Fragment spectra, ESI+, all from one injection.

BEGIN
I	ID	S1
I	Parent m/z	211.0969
105.0117 : 0.06
105.0345 : 0.32 (C7H5O+)
106.0387 : 0.04
135.1190 : 0.09
149.0616 : 1.00 (C9H9O2+ (loss of C2H6O2))
150.0622 : 0.08
175.1081 : 0.05
211.0938 : 0.15
END
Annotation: Likely formula C11H14O4 ([M+H]+, ion C11H15O4+). This scan alone may not settle the call. Retention time: 3.9 min.
Chance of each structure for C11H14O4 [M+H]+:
- 22% 2-(2-Hydroxyethoxy)ethyl benzoate, O=C(OCCOCCO)c1ccccc1
- 4% 2-(methoxymethoxy)ethyl benzoate, COCOCCOC(=O)c1ccccc1
- 74% not listed

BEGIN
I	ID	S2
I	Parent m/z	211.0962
82.0192 : 0.05
99.0503 : 0.04
105.0317 : 0.31
109.0656 : 0.04 (C7H9O+)
109.1012 : 0.05 (C8H13+)
128.0925 : 0.04
149.0615 : 1.00 (C9H9O2+ (loss of C2H6O2))
150.0666 : 0.16
175.1025 : 0.05
193.1299 : 0.08
END
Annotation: Likely 2-(2-Hydroxyethoxy)ethyl benzoate, O=C(OCCOCCO)c1ccccc1 (C11H14O4, [M+H]+). Likely class: Benzene and substituted derivatives. This scan alone may not settle the call. Retention time: 3.9 min.
Chance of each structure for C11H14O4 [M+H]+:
- 74% 2-(2-Hydroxyethoxy)ethyl benzoate, O=C(OCCOCCO)c1ccccc1
- 26% not listed

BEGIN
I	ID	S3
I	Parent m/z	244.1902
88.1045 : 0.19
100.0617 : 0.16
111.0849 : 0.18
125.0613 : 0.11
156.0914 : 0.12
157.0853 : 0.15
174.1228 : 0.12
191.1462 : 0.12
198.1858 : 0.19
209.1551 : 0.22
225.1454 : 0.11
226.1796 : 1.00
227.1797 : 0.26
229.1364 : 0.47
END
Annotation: Mass differences fit H2O to 226.1796, H2O + NH3 to 209.1551, CH2O2 to 198.1858. Formula: undetermined. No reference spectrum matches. Retention time: 3.8 min.

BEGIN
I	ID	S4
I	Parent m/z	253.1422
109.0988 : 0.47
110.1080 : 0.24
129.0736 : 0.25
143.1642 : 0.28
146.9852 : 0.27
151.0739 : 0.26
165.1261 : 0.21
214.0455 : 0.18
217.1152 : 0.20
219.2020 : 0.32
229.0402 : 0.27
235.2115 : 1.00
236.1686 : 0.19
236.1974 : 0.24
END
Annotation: Ion formula probably C12H22NaO4+. This ion alone may not settle the call. Retention time: 3.9 min.

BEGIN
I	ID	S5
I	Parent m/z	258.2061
95.0855 : 0.02 (C7H11+)
110.9281 : 0.02
115.0607 : 0.02
142.1241 : 0.08 (C8H16NO+)
170.1884 : 0.02
177.1409 : 0.02
198.1837 : 0.14 (C12H24NO+ (loss of C2H4O2))
199.1570 : 0.02
199.1852 : 0.04
212.1515 : 0.02
212.2023 : 0.03 (C13H26NO+ (loss of CH2O2))
222.1891 : 0.03
240.1788 : 0.03
258.2042 : 1.00 (precursor)
END
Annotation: Ion formula probably C14H28NO3+. Retention time: 3.6 min.

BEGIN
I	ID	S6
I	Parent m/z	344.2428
105.0339 : 0.29 (C7H5O+)
135.1181 : 0.10 (C10H15+)
142.1266 : 0.10
146.1213 : 0.14
163.0771 : 1.00 (C10H11O2+)
164.0793 : 0.26
195.0933 : 0.13
216.1606 : 0.11 (C11H22NO3+)
218.1397 : 0.20 (C10H20NO4+)
225.1228 : 0.12
291.2025 : 0.21
309.2015 : 0.18
342.2189 : 0.20
342.2532 : 0.10
END
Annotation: Ion formula probably C18H34NO5+. This ion alone may not settle the call. Retention time: 3.9 min.

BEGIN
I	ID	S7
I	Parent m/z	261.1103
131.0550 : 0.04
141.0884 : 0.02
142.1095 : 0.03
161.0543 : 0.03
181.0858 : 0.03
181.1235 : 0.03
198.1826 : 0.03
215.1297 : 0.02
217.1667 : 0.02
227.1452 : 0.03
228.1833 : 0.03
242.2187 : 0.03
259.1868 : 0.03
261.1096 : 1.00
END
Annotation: Ion formula probably C13H18NaO4+. This ion alone may not settle the call. Retention time: 3.6 min.

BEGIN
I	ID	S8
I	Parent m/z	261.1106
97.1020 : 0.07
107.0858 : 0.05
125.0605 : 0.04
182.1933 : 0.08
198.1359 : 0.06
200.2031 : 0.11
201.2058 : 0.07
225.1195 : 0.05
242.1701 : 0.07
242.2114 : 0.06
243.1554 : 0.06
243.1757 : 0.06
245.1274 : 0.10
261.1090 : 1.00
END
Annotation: Ion formula probably C13H18NaO4+. This ion alone may not settle the call. Retention time: 3.5 min.

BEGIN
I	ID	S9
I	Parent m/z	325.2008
93.0729 : 0.20
179.1063 : 0.15 (C11H15O2+)
189.1124 : 0.17 (C9H17O4+)
208.1361 : 0.16
233.1565 : 0.20
235.1703 : 0.21 (C15H23O2+ (loss of C3H6O3))
273.1826 : 0.17
289.1796 : 1.00 (C18H25O3+ (loss of 2 H2O))
290.1879 : 0.21
291.1909 : 0.15
306.1835 : 0.20
307.1972 : 0.44
308.1688 : 0.14
309.2151 : 0.13
END
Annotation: Ion formula probably C18H29O5+. Retention time: 4.0 min.

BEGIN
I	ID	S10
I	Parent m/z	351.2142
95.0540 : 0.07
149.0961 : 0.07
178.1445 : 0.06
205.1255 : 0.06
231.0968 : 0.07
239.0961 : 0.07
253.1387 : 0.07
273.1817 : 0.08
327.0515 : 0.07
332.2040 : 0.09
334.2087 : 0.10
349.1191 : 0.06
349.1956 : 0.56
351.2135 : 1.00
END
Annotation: Ion formula probably C20H31O5+. This scan alone may not settle the call. Retention time: 4.0 min.

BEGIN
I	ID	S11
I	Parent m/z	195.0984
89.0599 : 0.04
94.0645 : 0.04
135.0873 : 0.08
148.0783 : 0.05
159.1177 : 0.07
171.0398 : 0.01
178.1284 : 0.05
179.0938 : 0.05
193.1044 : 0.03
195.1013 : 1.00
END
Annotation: Ion formula probably C9H16NaO3+. This ion alone may not settle the call. Retention time: 3.5 min.

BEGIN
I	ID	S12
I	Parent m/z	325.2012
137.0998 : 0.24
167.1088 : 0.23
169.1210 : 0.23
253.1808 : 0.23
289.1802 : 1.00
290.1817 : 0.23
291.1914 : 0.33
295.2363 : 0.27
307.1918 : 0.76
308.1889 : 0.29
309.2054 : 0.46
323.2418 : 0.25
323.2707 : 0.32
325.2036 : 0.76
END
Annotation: Ion formula probably C18H29O5+. This scan alone may not settle the call. Retention time: 4.0 min.

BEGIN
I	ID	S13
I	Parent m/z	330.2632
144.1383 : 0.05 (C8H18NO+)
149.0599 : 0.21 (C9H9O2+)
166.1254 : 0.09
182.1497 : 0.04
184.1341 : 0.61 (C10H18NO2+)
185.1346 : 0.04
202.1429 : 0.61 (C10H20NO3+)
203.1411 : 0.06
295.2267 : 0.26 (C18H31O3+ (loss of H2O + NH3))
312.2242 : 0.03
312.2557 : 0.08 (C18H34NO3+ (loss of H2O))
313.2571 : 0.04
315.1263 : 0.04
330.2621 : 1.00 (precursor)
END
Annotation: Ion formula probably C18H36NO4+. This scan alone may not settle the call. Retention time: 3.9 min.

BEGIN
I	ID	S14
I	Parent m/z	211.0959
91.0572 : 0.04
105.0338 : 0.38 (C7H5O+ benzoyl)
106.0387 : 0.06
123.0357 : 0.05
125.0958 : 0.07 (C8H13O+ (loss of C3H2O3))
149.0611 : 1.00 (C9H9O2+ (loss of C2H6O2))
150.0658 : 0.06
171.1028 : 0.08
193.1147 : 0.06
194.1233 : 0.05
END
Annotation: Likely 2-(2-Hydroxyethoxy)ethyl benzoate, O=C(OCCOCCO)c1ccccc1 (C11H14O4, [M+H]+). Likely class: Benzene and substituted derivatives. This scan alone may not settle the call. Retention time: 4.0 min.
Chance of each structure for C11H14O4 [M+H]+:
- 77% 2-(2-Hydroxyethoxy)ethyl benzoate, O=C(OCCOCCO)c1ccccc1
- 23% not listed

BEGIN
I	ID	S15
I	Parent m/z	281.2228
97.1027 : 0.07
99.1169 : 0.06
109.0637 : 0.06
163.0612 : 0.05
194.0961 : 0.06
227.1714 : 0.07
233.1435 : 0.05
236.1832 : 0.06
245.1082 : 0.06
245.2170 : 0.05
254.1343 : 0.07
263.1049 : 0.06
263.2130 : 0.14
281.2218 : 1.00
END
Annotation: Ion formula probably C16H29N2O2+. This scan alone may not settle the call. Retention time: 3.7 min.

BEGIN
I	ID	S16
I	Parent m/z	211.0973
99.0435 : 0.17 (C5H7O2+)
101.0624 : 0.05
105.0335 : 0.35 (C7H5O+ benzoyl)
109.1027 : 0.04 (C8H13+)
113.0518 : 0.04
121.1032 : 0.07
133.0897 : 0.04
149.0583 : 1.00 (C9H9O2+ (loss of C2H6O2))
150.0667 : 0.09
171.0981 : 0.10
172.1033 : 0.07
175.1139 : 0.08
193.1223 : 0.06
205.0793 : 0.05
END
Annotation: Likely 2-(2-Hydroxyethoxy)ethyl benzoate, O=C(OCCOCCO)c1ccccc1 (C11H14O4, [M+H]+). Likely class: Benzene and substituted derivatives. This scan alone may not settle the call. Retention time: 4.1 min.
Chance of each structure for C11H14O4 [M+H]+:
- 71% 2-(2-Hydroxyethoxy)ethyl benzoate, O=C(OCCOCCO)c1ccccc1
- 29% not listed

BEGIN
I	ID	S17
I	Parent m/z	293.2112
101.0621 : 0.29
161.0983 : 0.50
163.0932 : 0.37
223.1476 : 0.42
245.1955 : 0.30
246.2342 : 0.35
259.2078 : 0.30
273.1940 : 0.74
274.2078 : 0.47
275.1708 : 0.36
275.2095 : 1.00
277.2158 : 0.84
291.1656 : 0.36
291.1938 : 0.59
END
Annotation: Formula: undetermined. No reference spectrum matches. Retention time: 4.0 min.

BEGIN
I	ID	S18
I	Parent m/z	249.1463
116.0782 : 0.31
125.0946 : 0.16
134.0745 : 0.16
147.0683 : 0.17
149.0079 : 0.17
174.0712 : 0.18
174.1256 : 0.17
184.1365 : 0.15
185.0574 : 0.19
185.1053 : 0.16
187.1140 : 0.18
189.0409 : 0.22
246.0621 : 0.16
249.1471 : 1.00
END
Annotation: Ion formula probably C15H21O3+. This scan alone may not settle the call. Retention time: 3.6 min.

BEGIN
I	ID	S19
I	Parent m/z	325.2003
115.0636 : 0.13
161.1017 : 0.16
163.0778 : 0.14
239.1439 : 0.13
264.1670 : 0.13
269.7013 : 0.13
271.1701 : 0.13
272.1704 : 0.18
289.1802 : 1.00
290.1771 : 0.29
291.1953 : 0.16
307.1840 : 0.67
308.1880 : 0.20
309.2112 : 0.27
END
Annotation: Mass differences fit 2 H2O to 289.1802, 3 H2O to 271.1701. Formula: undetermined. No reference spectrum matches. Retention time: 3.9 min.

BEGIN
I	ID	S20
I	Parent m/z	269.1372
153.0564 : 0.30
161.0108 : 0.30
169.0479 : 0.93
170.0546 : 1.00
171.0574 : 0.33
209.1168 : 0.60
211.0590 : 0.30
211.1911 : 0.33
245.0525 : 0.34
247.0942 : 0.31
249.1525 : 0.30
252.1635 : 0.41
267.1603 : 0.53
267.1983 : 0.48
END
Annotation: Mass differences fit C2H4O2 to 209.1168. Formula: undetermined. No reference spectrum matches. Retention time: 3.6 min.

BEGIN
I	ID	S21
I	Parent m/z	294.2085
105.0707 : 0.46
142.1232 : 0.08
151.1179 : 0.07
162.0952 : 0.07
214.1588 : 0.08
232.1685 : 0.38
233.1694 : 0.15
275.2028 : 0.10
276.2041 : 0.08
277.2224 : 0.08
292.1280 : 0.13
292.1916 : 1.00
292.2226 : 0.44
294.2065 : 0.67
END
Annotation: Ion formula probably C17H28NO3+. This scan alone may not settle the call. Retention time: 3.8 min.

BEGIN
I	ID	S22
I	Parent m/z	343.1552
86.0891 : 0.07
105.0342 : 0.15 (C7H5O+)
130.1280 : 0.08
163.0336 : 0.07
163.0753 : 1.00 (C10H11O2+)
164.0790 : 0.24
166.1190 : 0.07
173.1140 : 0.12
184.1326 : 0.10
252.2455 : 0.07
307.1553 : 0.08
309.1815 : 0.09
309.2128 : 0.13
341.2344 : 0.07
END
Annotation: [M+H]+ of C20H22O5; a weak lead is Di(propylene glycol) dibenzoate, CC(COCC(C)OC(=O)c1ccccc1)OC(=O)c1ccccc1 or something close to it. Retention time: 3.4 min.
Chance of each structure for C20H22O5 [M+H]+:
- 43% Di(propylene glycol) dibenzoate, CC(COCC(C)OC(=O)c1ccccc1)OC(=O)c1ccccc1
- 57% not listed

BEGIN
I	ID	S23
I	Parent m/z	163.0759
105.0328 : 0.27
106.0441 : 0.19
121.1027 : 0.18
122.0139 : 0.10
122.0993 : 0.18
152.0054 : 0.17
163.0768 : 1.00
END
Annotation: Ion formula probably C10H11O2+. Possibly formed in the source. Retention time: 3.9 min.

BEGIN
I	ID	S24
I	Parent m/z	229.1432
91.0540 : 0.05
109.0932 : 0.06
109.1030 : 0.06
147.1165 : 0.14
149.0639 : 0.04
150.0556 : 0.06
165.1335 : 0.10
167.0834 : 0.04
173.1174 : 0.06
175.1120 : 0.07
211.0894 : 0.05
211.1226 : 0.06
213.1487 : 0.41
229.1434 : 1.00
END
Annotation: Ion formula probably C12H21O4+. Retention time: 3.8 min.

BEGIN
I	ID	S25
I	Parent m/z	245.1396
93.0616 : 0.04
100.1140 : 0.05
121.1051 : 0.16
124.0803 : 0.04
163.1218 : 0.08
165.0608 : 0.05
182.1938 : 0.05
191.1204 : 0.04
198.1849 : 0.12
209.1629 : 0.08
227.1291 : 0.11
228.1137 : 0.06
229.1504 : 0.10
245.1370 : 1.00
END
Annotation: Ion formula probably C12H21O5+. This scan alone may not settle the call. Retention time: 3.5 min.

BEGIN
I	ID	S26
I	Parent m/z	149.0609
86.0574 : 0.02
91.0552 : 0.02 (C7H7+ (loss of C2H2O2))
105.0339 : 0.30 (C7H5O+ (loss of C2H4O))
105.0669 : 0.04
106.0449 : 0.04
121.0748 : 0.04
149.0603 : 1.00 (precursor)
END
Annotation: Likely formula C9H8O2 ([M+H]+, ion C9H9O2+). This scan alone may not settle the call. Retention time: 4.0 min.
Chance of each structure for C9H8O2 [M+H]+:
- 22% Vinyl benzoate, C=COC(=O)c1ccccc1
- 4% Cinnamic acid, O=C(O)C=Cc1ccccc1
- 74% not listed

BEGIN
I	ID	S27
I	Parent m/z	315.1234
149.0611 : 1.00 (C9H9O2+)
150.0630 : 0.11
END
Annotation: Likely Diethylene glycol dibenzoate, O=C(OCCOCCOC(=O)c1ccccc1)c1ccccc1 (C18H18O5, [M+H]+). This scan alone may not settle the call. Retention time: 3.7 min.
Chance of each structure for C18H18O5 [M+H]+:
- 86% Diethylene glycol dibenzoate, O=C(OCCOCCOC(=O)c1ccccc1)c1ccccc1
- 14% not listed

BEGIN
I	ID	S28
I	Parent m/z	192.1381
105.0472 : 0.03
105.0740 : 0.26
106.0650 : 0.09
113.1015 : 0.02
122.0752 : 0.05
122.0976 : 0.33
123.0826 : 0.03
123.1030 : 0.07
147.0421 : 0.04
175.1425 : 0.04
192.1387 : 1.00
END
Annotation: The ion is C12H18NO+. This scan alone may not settle the call. Retention time: 3.9 min.

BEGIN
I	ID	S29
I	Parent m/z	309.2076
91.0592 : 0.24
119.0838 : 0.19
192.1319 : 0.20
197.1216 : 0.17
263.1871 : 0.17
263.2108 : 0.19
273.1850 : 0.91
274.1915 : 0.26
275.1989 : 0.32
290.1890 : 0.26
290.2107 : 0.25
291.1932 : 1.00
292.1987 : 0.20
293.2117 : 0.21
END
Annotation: Mass differences fit 2 H2O to 273.1850. Formula candidates: C18H29O4+ (score 0.52, explains 44%). Assuming C18H29O4+: peaks explained: 291.1932 C18H27O3+, 273.1850 C18H25O2+, 119.0838 C9H11+. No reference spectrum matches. Retention time: 3.8 min.

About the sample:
Source: Homo sapiens
Mass spectrometer: maXis
Treatment: decomposition of donor body outdoors
Extract: 80% methanol
Material: skin swab
Method: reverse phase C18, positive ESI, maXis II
Clinical group: deceased
Project: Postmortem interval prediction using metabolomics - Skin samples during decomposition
